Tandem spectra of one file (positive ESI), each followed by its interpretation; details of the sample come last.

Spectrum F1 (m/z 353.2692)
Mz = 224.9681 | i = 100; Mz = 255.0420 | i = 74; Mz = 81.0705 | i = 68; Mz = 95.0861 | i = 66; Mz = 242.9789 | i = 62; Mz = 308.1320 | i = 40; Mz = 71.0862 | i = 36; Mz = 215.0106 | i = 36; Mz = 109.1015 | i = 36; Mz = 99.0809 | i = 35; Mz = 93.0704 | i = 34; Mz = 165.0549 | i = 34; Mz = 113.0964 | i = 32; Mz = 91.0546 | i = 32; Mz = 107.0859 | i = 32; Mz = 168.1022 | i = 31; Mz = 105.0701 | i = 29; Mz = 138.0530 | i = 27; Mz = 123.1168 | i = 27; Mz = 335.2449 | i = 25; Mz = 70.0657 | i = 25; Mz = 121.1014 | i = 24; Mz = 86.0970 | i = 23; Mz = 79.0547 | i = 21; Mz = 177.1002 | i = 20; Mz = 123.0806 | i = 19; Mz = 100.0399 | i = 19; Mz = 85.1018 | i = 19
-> By mass alone: 123.1168 C9H15+, 123.0806 C8H11O+, 121.1014 C9H13+, 113.0964 C7H13O+, 109.1015 C8H13+, 107.0859 C8H11+, 105.0701 C8H9+, 100.0399 C4H6NO2+, 99.0809 C6H11O+, 95.0861 C7H11+, 93.0704 C7H9+, 91.0546 C7H7+, 86.0970 C5H12N+, 85.1018 C6H13+, 81.0705 C6H9+, 79.0547 C6H7+, 70.0657 C4H8N+. Often a marker: 91.0546 (benzyl or tropylium), 86.0970 (leucine or isoleucine immonium), 70.0657 (proline immonium); isomers are possible. tR 11.2 min.

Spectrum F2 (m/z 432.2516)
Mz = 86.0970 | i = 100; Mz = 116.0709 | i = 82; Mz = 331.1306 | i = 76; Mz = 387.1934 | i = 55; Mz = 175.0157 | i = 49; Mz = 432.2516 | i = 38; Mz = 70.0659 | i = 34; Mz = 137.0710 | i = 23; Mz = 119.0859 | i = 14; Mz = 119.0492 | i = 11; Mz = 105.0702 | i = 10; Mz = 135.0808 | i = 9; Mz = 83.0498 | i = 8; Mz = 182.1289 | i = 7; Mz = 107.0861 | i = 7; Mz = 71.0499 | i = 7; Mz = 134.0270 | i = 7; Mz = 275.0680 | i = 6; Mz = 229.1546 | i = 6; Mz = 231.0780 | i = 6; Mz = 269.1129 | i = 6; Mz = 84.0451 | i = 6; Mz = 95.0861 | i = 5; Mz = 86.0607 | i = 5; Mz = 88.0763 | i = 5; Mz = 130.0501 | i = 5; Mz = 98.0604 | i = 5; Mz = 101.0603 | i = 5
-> By mass alone: 137.0710 C7H9N2O+, 135.0808 C9H11O+, 119.0859 C9H11+, 116.0709 C5H10NO2+, 107.0861 C8H11+, 105.0702 C8H9+, 95.0861 C7H11+, 86.0970 C5H12N+, 86.0607 C4H8NO+, 83.0498 C5H7O+. Often a marker: 86.0970 (leucine or isoleucine immonium); isomers are possible. tR 11.1 min.

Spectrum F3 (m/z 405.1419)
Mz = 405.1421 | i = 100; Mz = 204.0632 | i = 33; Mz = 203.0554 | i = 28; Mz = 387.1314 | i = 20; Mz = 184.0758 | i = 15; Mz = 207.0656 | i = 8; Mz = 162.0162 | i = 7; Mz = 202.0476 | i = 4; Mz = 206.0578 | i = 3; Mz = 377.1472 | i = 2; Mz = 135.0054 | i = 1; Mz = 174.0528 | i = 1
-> Candidate ion formulas, none certain: C21H22N2NaO5+ (score 0.67, explains 94%). Top candidate: [M+Na]+ of C21H22N2O5. If C21H22N2NaO5+: fragment formulas: 387.1314 C21H20N2NaO4+, 377.1472 C20H22N2NaO4+, 207.0656 C11H11O4+, 206.0578 C12H9NNaO+, 204.0632 C9H11NNaO3+, 202.0476 C9H9NNaO3+, 184.0758 C12H10NO+, 162.0162 C6H5NNaO3+. Precursor loses H2O to 387.1314. tR 11.4 min.

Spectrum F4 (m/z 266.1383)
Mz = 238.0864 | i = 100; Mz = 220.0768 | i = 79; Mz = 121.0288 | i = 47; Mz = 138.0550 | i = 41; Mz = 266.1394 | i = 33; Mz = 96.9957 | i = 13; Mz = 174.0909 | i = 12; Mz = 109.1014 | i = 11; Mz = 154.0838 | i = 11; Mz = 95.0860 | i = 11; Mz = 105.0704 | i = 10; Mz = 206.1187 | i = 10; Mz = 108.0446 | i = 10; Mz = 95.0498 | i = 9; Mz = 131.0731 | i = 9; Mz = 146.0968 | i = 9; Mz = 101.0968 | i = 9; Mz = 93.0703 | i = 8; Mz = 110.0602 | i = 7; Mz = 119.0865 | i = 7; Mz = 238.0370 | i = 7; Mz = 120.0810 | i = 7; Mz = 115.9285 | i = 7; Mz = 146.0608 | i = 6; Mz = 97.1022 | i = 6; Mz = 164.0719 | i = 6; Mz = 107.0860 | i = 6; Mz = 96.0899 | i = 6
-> Precursor loses C2H4O2 to 206.1187. By mass alone: 146.0968 C10H12N+, 138.0550 C7H8NO2+, 120.0810 C8H10N+, 110.0602 C6H8NO+, 109.1014 C8H13+, 108.0446 C6H6NO+, 107.0860 C8H11+, 105.0704 C8H9+, 95.0860 C7H11+, 95.0498 C6H7O+, 93.0703 C7H9+. tR 11.3 min.

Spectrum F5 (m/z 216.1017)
Mz = 170.0960 | i = 100 | label = C12H12N+ (loss of CH2O2); Mz = 216.1023 | i = 62 | label = C13H14NO2+ (precursor); Mz = 170.0271 | i = 35; Mz = 91.0547 | i = 33 | label = C7H7+; Mz = 103.0547 | i = 29 | label = C8H7+; Mz = 170.0812 | i = 22; Mz = 168.0807 | i = 22 | label = C12H10N+ (loss of CH4O2); Mz = 131.0495 | i = 18 | label = C9H7O+ (loss of C4H7NO); Mz = 107.0494 | i = 16 | label = C7H7O+; Mz = 198.1119 | i = 12; Mz = 151.9387 | i = 10; Mz = 153.0701 | i = 8 | label = C12H9+ (loss of CH5NO2); Mz = 198.0227 | i = 8; Mz = 188.0365 | i = 8; Mz = 126.0914 | i = 7; Mz = 79.0548 | i = 7 | label = C6H7+; Mz = 80.0501 | i = 6 | label = C5H6N+; Mz = 142.0324 | i = 5; Mz = 188.1072 | i = 5 | label = C12H14NO+ (loss of CO); Mz = 186.9684 | i = 5; Mz = 86.0606 | i = 5 | label = C4H8NO+; Mz = 152.0168 | i = 4; Mz = 86.0969 | i = 4; Mz = 124.0758 | i = 4 | label = C7H10NO+ (loss of C6H4O); Mz = 126.0553 | i = 4; Mz = 172.0448 | i = 4; Mz = 170.1174 | i = 4; Mz = 174.0913 | i = 4
-> Tentatively 3-phenyl-2-pyrrolylpropanoic acid, O=C(O)C(Cc1ccccc1)n1cccc1 (C13H13NO2, [M+H]+). Likely class: Phenylpropanoic acids. tR 11.1 min.
Candidates for C13H13NO2 [M+H]+, with the chance of each: 0.65 3-phenyl-2-pyrrolylpropanoic acid, O=C(O)C(Cc1ccccc1)n1cccc1 | 0.03 [2-phenyl-2-(1H-pyrrol-3-yl)ethyl] formate, O=COCC(c1ccccc1)c1cc[nH]c1 | 0.32 something else

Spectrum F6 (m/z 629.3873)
Mz = 629.3875 | i = 100 | label = C29H53N6O9+ (precursor); Mz = 243.1203 | i = 11 | label = C8H15N6O3+; Mz = 409.2559 | i = 8; Mz = 429.2469 | i = 8 | label = C18H33N6O6+; Mz = 389.1420 | i = 5 | label = C13H21N6O8+; Mz = 204.0635 | i = 4; Mz = 223.1303 | i = 4; Mz = 388.1377 | i = 4; Mz = 567.3885 | i = 3 | label = C28H51N6O6+ (loss of CH2O3); Mz = 190.0484 | i = 3; Mz = 209.1163 | i = 2 | label = C10H15N3O2+•; Mz = 425.2513 | i = 2; Mz = 109.1018 | i = 2 | label = C8H13+; Mz = 215.0821 | i = 2 | label = C12H11N2O2+; Mz = 205.0677 | i = 2; Mz = 259.0801 | i = 2 | label = C9H13N3O6+•; Mz = 70.0660 | i = 2 | label = C4H8N+; Mz = 86.0971 | i = 1 | label = C5H12N+; Mz = 81.0706 | i = 1 | label = C6H9+; Mz = 136.1121 | i = 1 | label = C9H14N+; Mz = 95.0860 | i = 1 | label = C7H11+; Mz = 220.1687 | i = 1; Mz = 133.1013 | i = 1 | label = C10H13+; Mz = 191.0504 | i = 1; Mz = 107.0861 | i = 1 | label = C8H11+; Mz = 435.3255 | i = 1; Mz = 72.0817 | i = 1 | label = C4H10N+; Mz = 239.1254 | i = 1 | label = C9H15N6O2+
-> Best ion formula, uncertain: C29H53N6O9+. The call may need more than this one scan. tR 11.2 min.

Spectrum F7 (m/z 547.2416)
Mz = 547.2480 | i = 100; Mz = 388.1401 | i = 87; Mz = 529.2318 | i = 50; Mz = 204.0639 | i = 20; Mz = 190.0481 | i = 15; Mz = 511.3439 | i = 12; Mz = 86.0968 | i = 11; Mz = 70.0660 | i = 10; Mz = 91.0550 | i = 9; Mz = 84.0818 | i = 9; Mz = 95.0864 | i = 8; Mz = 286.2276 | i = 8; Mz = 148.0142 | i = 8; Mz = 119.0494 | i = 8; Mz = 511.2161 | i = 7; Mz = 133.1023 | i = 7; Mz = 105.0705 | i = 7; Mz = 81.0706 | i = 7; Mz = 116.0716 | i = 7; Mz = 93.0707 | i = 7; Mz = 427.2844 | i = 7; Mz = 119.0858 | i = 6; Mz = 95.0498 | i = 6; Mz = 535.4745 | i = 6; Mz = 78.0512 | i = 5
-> Precursor loses H2O to 529.2318. By mass alone: 119.0858 C9H11+, 105.0705 C8H9+, 95.0498 C6H7O+, 86.0968 C5H12N+. tR 11.4 min.

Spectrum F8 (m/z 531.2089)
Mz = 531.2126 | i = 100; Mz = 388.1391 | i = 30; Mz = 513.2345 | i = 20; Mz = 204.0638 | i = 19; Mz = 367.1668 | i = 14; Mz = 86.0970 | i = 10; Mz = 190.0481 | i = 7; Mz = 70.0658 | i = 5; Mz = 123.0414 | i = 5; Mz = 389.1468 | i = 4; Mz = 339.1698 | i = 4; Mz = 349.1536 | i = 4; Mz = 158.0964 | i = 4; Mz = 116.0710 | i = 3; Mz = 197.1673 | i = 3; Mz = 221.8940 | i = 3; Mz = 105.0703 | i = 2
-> By mass alone: 158.0964 C11H12N+, 116.0710 C5H10NO2+, 105.0703 C8H9+, 86.0970 C5H12N+. Often a marker: 86.0970 (leucine or isoleucine immonium); isomers are possible. tR 11.4 min.

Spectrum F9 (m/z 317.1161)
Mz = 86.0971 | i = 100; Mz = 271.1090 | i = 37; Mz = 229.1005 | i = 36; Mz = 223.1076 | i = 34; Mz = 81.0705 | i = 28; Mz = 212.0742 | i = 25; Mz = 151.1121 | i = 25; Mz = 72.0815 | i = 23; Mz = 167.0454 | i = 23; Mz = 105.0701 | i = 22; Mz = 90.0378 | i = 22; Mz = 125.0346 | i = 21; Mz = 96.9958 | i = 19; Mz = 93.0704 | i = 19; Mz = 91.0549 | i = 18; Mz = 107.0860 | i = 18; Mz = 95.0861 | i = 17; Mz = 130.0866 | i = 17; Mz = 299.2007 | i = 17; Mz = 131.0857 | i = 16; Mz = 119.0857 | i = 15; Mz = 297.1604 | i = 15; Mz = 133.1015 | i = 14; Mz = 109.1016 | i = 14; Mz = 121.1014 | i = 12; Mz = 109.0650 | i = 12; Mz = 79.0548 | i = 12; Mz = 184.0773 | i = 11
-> By mass alone: 151.1121 C10H15O+, 133.1015 C10H13+, 131.0857 C10H11+, 130.0866 C6H12NO2+, 125.0346 C5H5N2O2+, 121.1014 C9H13+, 119.0857 C9H11+, 109.1016 C8H13+, 109.0650 C7H9O+, 107.0860 C8H11+, 105.0701 C8H9+, 95.0861 C7H11+, 93.0704 C7H9+, 91.0549 C7H7+, 86.0971 C5H12N+, 81.0705 C6H9+, 79.0548 C6H7+. Often a marker: 91.0549 (benzyl or tropylium), 86.0971 (leucine or isoleucine immonium); isomers are possible. tR 11.2 min.

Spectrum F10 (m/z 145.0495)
Mz = 121.9664 | i = 100; Mz = 99.0445 | i = 68 | label = C5H7O2+ (loss of CH2O2); Mz = 71.0499 | i = 18 | label = C4H7O+ (loss of C2H2O3); Mz = 127.0392 | i = 17 | label = C6H7O3+ (loss of H2O); Mz = 145.0498 | i = 16 | label = C6H9O4+ (precursor); Mz = 85.0290 | i = 13 | label = C4H5O2+ (loss of C2H4O2); Mz = 81.0341 | i = 7 | label = C5H5O+ (loss of CH2O2 + H2O); Mz = 83.0134 | i = 6 | label = C4H3O2+ (loss of C2H6O2); Mz = 97.0289 | i = 6 | label = C5H5O2+ (loss of CH4O2); Mz = 103.9560 | i = 5; Mz = 100.0762 | i = 4; Mz = 81.0150 | i = 3; Mz = 86.0325 | i = 3
-> The ion is C6H9O4+. tR 11.4 min.

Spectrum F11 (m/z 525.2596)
Mz = 509.1689 | i = 100; Mz = 367.1652 | i = 52 | label = C21H23N2O4+; Mz = 418.1996 | i = 26 | label = C23H30O7+•; Mz = 154.0498 | i = 24 | label = C7H8NO3+; Mz = 390.2061 | i = 23 | label = C25H28NO3+; Mz = 411.1921 | i = 20 | label = C23H27N2O5+; Mz = 491.2494 | i = 20; Mz = 182.0812 | i = 17 | label = C9H12NO3+; Mz = 267.1741 | i = 14 | label = C19H23O+; Mz = 190.9928 | i = 14; Mz = 509.2568 | i = 14; Mz = 380.9775 | i = 13; Mz = 339.1713 | i = 13 | label = C20H23N2O3+; Mz = 212.9744 | i = 12; Mz = 436.2113 | i = 12; Mz = 144.0291 | i = 12 | label = C5H6NO4+; Mz = 158.0966 | i = 11 | label = C11H12N+; Mz = 337.1547 | i = 10 | label = C20H21N2O3+; Mz = 295.1689 | i = 9 | label = C20H23O2+; Mz = 226.1223 | i = 9 | label = C15H16NO+; Mz = 109.1013 | i = 8 | label = C8H13+; Mz = 121.1011 | i = 8 | label = C9H13+; Mz = 319.1676 | i = 7; Mz = 400.1888 | i = 7; Mz = 160.0757 | i = 7 | label = C10H10NO+; Mz = 105.0701 | i = 7 | label = C8H9+; Mz = 100.0397 | i = 7 | label = C4H6NO2+; Mz = 408.2156 | i = 6
-> Best ion formula, uncertain: C29H37N2O7+. A better scan would help confirm this. tR 11.4 min.

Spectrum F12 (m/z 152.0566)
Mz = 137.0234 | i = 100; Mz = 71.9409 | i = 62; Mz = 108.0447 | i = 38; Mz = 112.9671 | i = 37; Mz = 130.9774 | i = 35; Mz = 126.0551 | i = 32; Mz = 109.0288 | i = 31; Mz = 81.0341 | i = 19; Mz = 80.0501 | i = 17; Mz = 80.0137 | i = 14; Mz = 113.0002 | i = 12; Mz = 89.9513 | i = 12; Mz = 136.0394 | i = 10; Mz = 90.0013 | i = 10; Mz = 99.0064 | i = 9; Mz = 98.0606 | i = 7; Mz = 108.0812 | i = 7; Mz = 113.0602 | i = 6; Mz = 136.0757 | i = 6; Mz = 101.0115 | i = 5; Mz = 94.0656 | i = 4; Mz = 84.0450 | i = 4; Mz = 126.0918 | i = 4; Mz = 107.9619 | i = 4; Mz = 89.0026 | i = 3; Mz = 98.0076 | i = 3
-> By mass alone: 109.0288 C6H5O2+, 108.0447 C6H6NO+, 98.0606 C5H8NO+. tR 11.1 min.

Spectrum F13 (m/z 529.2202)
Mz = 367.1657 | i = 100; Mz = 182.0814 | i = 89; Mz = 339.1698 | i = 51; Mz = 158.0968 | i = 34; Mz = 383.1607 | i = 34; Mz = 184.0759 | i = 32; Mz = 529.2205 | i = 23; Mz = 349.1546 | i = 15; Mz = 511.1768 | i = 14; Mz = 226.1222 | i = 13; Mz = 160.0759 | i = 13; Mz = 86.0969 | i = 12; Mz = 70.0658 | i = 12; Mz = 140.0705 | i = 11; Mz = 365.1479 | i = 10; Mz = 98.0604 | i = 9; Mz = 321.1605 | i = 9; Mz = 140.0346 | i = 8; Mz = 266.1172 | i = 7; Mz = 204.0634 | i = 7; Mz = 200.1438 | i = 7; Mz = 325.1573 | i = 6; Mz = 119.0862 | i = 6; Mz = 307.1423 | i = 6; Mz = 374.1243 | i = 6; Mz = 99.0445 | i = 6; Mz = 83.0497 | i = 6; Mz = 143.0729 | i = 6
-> By mass alone: 158.0968 C11H12N+, 140.0705 C7H10NO2+, 140.0346 C6H6NO3+, 119.0862 C9H11+, 99.0445 C5H7O2+, 98.0604 C5H8NO+, 86.0969 C5H12N+, 83.0497 C5H7O+. tR 11.1 min.

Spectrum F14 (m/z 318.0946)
Mz = 318.0946 | i = 100 | label = C14H17NNaO6+ (precursor); Mz = 188.0682 | i = 25 | label = C9H11NNaO2+; Mz = 171.0263 | i = 16 | label = C5H8NaO5+; Mz = 272.0905 | i = 11 | label = C13H15NNaO4+ (loss of CH2O2); Mz = 208.0062 | i = 10; Mz = 96.9956 | i = 10; Mz = 297.1612 | i = 10; Mz = 277.0251 | i = 7; Mz = 86.0968 | i = 7 | label = C5H12N+; Mz = 273.1370 | i = 6; Mz = 277.1763 | i = 5; Mz = 95.0861 | i = 5 | label = C7H11+; Mz = 93.0703 | i = 5 | label = C7H9+; Mz = 97.0649 | i = 5 | label = C6H9O+; Mz = 81.0704 | i = 4 | label = C6H9+; Mz = 282.1372 | i = 4; Mz = 153.0161 | i = 4 | label = C5H6NaO4+; Mz = 245.0443 | i = 4 | label = C13H9O5+ (loss of CH8NNaO); Mz = 287.0785 | i = 4; Mz = 300.0831 | i = 4; Mz = 256.2627 | i = 4; Mz = 86.0608 | i = 4 | label = C4H8NO+; Mz = 109.0644 | i = 4 | label = C7H9O+; Mz = 109.1017 | i = 3 | label = C8H13+; Mz = 88.0400 | i = 3 | label = C3H6NO2+; Mz = 155.1436 | i = 3; Mz = 84.0448 | i = 3 | label = C4H6NO+; Mz = 105.0701 | i = 3 | label = C8H9+
-> Ion C14H17NNaO6+, likely [M+Na]+ of C14H17NO6; structure open. tR 11.3 min.
Candidates for C14H17NO6 [M+Na]+, with the chance of each: 0.14 CC(C)OC(=O)c1cc(C(=O)OC(C)C)cc([N+](=O)[O-])c1 | 0.05 O=C(O)CCC(C(=O)O)N1C(=O)C2C3CCC(C3)C2C1=O | 0.81 something else

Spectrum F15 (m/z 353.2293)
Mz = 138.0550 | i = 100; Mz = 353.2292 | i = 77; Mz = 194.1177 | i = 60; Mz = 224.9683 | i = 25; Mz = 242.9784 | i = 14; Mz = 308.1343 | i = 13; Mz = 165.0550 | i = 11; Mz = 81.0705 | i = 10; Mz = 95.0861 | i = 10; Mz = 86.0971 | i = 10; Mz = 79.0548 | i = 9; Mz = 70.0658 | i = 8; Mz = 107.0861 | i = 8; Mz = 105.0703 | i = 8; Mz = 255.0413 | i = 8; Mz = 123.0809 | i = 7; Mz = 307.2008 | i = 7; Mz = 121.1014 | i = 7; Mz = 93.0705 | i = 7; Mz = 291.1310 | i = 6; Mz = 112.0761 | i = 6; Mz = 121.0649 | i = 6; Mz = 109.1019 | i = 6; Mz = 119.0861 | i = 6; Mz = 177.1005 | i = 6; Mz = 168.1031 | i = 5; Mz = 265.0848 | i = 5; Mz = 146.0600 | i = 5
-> By mass alone: 146.0600 C9H8NO+, 138.0550 C7H8NO2+, 123.0809 C8H11O+, 121.1014 C9H13+, 121.0649 C8H9O+, 119.0861 C9H11+, 112.0761 C6H10NO+, 109.1019 C8H13+, 107.0861 C8H11+, 105.0703 C8H9+, 95.0861 C7H11+, 93.0705 C7H9+, 81.0705 C6H9+, 79.0548 C6H7+. tR 11.3 min.

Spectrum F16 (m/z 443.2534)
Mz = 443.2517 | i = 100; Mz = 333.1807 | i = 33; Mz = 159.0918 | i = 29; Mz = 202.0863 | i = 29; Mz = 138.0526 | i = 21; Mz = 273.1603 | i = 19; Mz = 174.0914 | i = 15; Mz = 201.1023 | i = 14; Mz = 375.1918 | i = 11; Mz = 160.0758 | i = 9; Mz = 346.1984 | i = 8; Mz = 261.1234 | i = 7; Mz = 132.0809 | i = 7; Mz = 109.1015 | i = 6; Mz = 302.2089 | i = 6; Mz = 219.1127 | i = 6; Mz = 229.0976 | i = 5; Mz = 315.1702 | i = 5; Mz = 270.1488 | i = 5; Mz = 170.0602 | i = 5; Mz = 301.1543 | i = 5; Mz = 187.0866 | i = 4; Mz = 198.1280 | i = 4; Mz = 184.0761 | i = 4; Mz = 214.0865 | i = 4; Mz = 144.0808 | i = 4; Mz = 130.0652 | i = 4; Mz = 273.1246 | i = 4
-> Candidate ion formulas, none certain: C25H35N2O5+ (score 0.45, explains 93%). Precursor loses C5H8 to 375.1918. By mass alone: 160.0758 C10H10NO+, 159.0918 C10H11N2+, 144.0808 C10H10N+, 132.0809 C9H10N+, 130.0652 C9H8N+, 109.1015 C8H13+. Often a marker: 159.0918 (tryptophan immonium); isomers are possible. tR 11.4 min.

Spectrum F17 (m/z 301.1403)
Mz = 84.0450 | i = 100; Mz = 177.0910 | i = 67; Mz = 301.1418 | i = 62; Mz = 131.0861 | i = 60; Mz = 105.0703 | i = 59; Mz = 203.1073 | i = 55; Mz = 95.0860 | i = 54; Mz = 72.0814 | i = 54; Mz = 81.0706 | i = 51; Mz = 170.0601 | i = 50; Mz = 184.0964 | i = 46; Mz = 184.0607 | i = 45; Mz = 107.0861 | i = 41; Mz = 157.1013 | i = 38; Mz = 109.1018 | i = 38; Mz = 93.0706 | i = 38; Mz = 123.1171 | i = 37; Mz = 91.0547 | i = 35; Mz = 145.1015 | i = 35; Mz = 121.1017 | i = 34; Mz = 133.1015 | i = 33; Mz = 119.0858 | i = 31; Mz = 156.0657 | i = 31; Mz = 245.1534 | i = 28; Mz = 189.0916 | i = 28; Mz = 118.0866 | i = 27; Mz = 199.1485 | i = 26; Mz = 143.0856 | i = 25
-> By mass alone: 157.1013 C12H13+, 156.0657 C7H10NO3+, 145.1015 C11H13+, 143.0856 C11H11+, 133.1015 C10H13+, 131.0861 C10H11+, 123.1171 C9H15+, 121.1017 C9H13+, 119.0858 C9H11+, 118.0866 C5H12NO2+, 109.1018 C8H13+, 107.0861 C8H11+, 105.0703 C8H9+, 95.0860 C7H11+, 91.0547 C7H7+, 84.0450 C4H6NO+, 72.0814 C4H10N+. Often a marker: 91.0547 (benzyl or tropylium), 84.0450 (glutamate or glutamine fragment); isomers are possible. tR 11.3 min.

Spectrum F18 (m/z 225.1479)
Mz = 81.0341 | i = 100 | label = C5H5O+; Mz = 193.1226 | i = 68 | label = C12H17O2+ (loss of CH4O); Mz = 83.0862 | i = 47 | label = C6H11+; Mz = 95.0497 | i = 45 | label = C6H7O+; Mz = 81.0705 | i = 36 | label = C6H9+; Mz = 83.0497 | i = 30 | label = C5H7O+; Mz = 119.0858 | i = 27 | label = C9H11+; Mz = 91.0549 | i = 26 | label = C7H7+; Mz = 95.0860 | i = 26 | label = C7H11+; Mz = 157.1013 | i = 24 | label = C12H13+ (loss of CH8O3); Mz = 79.0549 | i = 23 | label = C6H7+; Mz = 105.0703 | i = 21 | label = C8H9+; Mz = 147.1171 | i = 21 | label = C11H15+ (loss of C2H6O3); Mz = 111.0809 | i = 19 | label = C7H11O+; Mz = 175.1117 | i = 19 | label = C12H15O+ (loss of CH6O2); Mz = 93.0704 | i = 19 | label = C7H9+; Mz = 133.1015 | i = 17 | label = C10H13+ (loss of C3H8O3); Mz = 109.1016 | i = 17 | label = C8H13+; Mz = 131.0855 | i = 16 | label = C10H11+ (loss of C3H10O3); Mz = 121.1013 | i = 16 | label = C9H13+; Mz = 109.0651 | i = 15 | label = C7H9O+; Mz = 107.0493 | i = 15 | label = C7H7O+; Mz = 129.0702 | i = 13 | label = C10H9+ (loss of C3H12O3); Mz = 149.0957 | i = 12 | label = C10H13O+ (loss of C3H8O2); Mz = 179.0927 | i = 12; Mz = 107.0863 | i = 11 | label = C8H11+; Mz = 137.0965 | i = 10 | label = C9H13O+ (loss of C4H8O2); Mz = 97.1020 | i = 9 | label = C7H13+
-> Ion C13H21O3+, likely [M+H]+ of C13H20O3; structure open. Likely class: Fatty Acyls. tR 11.2 min.
Candidates for C13H20O3 [M+H]+, with the chance of each: 0.17 methyl 8-(furan-2-yl)octanoate, COC(=O)CCCCCCCc1ccco1 | 0.83 something else

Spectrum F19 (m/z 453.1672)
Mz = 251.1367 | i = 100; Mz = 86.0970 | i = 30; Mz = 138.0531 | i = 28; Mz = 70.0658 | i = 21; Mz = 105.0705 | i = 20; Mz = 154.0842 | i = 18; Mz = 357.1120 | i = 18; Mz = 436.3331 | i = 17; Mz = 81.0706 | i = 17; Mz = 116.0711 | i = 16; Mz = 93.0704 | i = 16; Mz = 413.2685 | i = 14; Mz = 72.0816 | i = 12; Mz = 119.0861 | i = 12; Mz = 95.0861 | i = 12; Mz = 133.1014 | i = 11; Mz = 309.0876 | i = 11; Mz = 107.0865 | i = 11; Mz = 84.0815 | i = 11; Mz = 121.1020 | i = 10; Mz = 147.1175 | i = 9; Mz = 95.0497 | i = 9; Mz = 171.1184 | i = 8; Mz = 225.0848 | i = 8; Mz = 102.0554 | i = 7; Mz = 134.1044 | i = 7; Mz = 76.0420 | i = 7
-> By mass alone: 147.1175 C11H15+, 133.1014 C10H13+, 119.0861 C9H11+, 116.0711 C5H10NO2+, 105.0705 C8H9+, 102.0554 C4H8NO2+, 95.0861 C7H11+, 95.0497 C6H7O+, 93.0704 C7H9+, 86.0970 C5H12N+. Often a marker: 86.0970 (leucine or isoleucine immonium); isomers are possible. tR 11.2 min.

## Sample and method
Organism or sample type: Streptomyces clavuligerus
Strain: ATCC 27064
Title: Streptomyces clavuligerus Lab
Repository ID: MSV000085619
